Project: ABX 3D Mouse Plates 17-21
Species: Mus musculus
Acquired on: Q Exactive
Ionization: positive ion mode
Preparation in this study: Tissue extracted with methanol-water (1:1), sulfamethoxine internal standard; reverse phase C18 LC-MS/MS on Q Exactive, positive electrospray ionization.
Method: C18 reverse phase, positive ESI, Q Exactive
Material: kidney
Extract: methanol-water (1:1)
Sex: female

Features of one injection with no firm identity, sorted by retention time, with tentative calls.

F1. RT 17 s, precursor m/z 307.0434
(175.002,100) C5H4KN4O+ (loss of C5H8O4),
(175.120,3),
(185.960,19),
(187.956,16),
(194.919,19),
(307.043,84) precursor
Assignment: [M+K]+ of C10H12N4O5; best candidate, uncertain: Inosine, O=c1nc[nH]c2c1ncn2C1OC(CO)C(O)C1O. Another ion of the same compound would help confirm this. Confidence 0.64.

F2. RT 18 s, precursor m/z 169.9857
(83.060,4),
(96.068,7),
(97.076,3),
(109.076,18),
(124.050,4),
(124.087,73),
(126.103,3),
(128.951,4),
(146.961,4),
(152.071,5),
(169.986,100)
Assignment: Reads as inorganic or metal-containing ion. A better scan would help confirm this. Confidence 0.78.

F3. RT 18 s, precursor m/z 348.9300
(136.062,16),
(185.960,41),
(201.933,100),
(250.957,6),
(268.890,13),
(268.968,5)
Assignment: Reads as inorganic or metal-containing ion. Confidence 0.80.

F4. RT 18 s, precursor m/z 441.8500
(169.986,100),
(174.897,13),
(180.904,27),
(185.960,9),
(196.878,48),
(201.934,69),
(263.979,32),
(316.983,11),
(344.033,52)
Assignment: Reads as inorganic or metal-containing ion. Confidence 0.80.

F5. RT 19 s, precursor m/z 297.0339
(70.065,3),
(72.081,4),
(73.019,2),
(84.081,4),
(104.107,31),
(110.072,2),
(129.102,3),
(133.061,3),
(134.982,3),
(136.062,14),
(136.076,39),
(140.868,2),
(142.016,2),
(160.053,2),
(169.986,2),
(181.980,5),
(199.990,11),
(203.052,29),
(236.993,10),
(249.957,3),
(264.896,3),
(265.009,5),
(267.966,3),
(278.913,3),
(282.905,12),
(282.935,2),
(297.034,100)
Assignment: Ion formula probably C7H15NaO9P+. Another ion of the same compound would help confirm this.

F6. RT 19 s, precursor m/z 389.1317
(70.065,4),
(81.034,14) C5H5O+,
(84.081,79) C5H10N+,
(96.045,15) C5H6NO+,
(98.097,5) C6H12N+,
(110.061,16) C6H8NO+,
(111.044,5) C6H7O2+,
(127.040,4),
(128.071,81) C6H10NO2+,
(129.103,6) C6H13N2O+,
(130.086,53) C6H12NO2+,
(142.086,7) C7H12NO2+,
(147.113,15) C6H15N2O2+,
(159.113,13) C7H15N2O2+,
(180.102,5) C10H14NO2+,
(225.123,100) C11H17N2O3+ (loss of CH9O7P),
(226.128,6),
(226.965,7),
(255.135,5),
(267.284,3),
(273.144,37),
(290.927,16),
(291.154,5),
(291.934,18),
(308.938,5),
(309.164,3),
(371.122,20) C12H24N2O9P+ (loss of H2O),
(389.132,38) precursor
Assignment: Likely formula C12H25N2O10P ([M+H]+, ion C12H26N2O10P+). Confidence 0.82.
Possible structures for C12H25N2O10P [M+H]+ (probability): Fructoselysine 6-phosphate, NC(CCCCNCC(=O)C(O)C(O)C(O)COP(=O)(O)O)C(=O)O, p=0.30 | NC(CCCCNCC(=O)C(OP(=O)(O)O)C(O)C(O)CO)C(=O)O (in silico), p=0.05 | NCCCCC(NCC(=O)C(OP(=O)(O)O)C(O)C(O)CO)C(=O)O, p=0.04 | other, p=0.61

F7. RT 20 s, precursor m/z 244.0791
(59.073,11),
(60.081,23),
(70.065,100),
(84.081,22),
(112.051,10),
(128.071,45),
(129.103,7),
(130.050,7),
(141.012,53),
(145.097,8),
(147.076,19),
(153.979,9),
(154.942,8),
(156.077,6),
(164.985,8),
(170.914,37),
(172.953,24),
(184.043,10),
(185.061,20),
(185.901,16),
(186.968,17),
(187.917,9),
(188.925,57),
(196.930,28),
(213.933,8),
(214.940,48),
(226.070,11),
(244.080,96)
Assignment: Ion formula probably C8H15NNaO6+. A better scan would help confirm this.

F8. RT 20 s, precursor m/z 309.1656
(59.045,3),
(81.034,5) C5H5O+,
(82.065,5) C5H8N+,
(84.045,4) C4H6NO+,
(84.081,100) C5H10N+,
(98.097,34) C6H12N+,
(101.023,4),
(110.060,5) C6H8NO+ (loss of C6H17NO6),
(110.150,3),
(128.071,54) C6H10NO2+ (loss of C6H15NO5),
(130.050,12) C5H8NO3+ (loss of C7H17NO4),
(130.086,36) C6H12NO2+ (loss of C6H13NO5),
(136.076,23) C8H10NO+ (loss of C4H15NO6),
(142.086,27) C7H12NO2+ (loss of C5H13NO5),
(147.076,15) C5H11N2O3+ (loss of C7H14O4),
(159.113,54) C7H15N2O2+ (loss of C5H10O5),
(182.990,5),
(193.004,4),
(197.952,6),
(225.124,44) C11H17N2O3+ (loss of CH8O4),
(234.162,4),
(237.028,5),
(262.978,15),
(273.145,19) C12H21N2O5+ (loss of 2 H2O),
(280.990,5),
(291.155,6) C12H23N2O6+ (loss of H2O),
(309.165,40) precursor
Assignment: [M+H]+ of C12H24N2O7; best candidate, uncertain: fructosyl-lysine, NC(CCCCNCC(=O)C(O)C(O)C(O)CO)C(=O)O. Likely class: Carboxylic acids and derivatives. Confidence 0.68.
Possible structures for C12H24N2O7 [M+H]+ (probability): fructosyl-lysine, NC(CCCCNCC(=O)C(O)C(O)C(O)CO)C(=O)O, p=0.68 | NC(CCCCNCC1(O)OCC(O)C(O)C1O)C(=O)O, p=0.04 | e-Fructoselysine, NC(CCCCNCC1(O)OC(CO)C(O)C1O)C(=O)O, p=0.04 | NCCCCC(NCC1(O)OC(CO)C(O)C1O)C(=O)O, p=0.03 | other, p=0.21
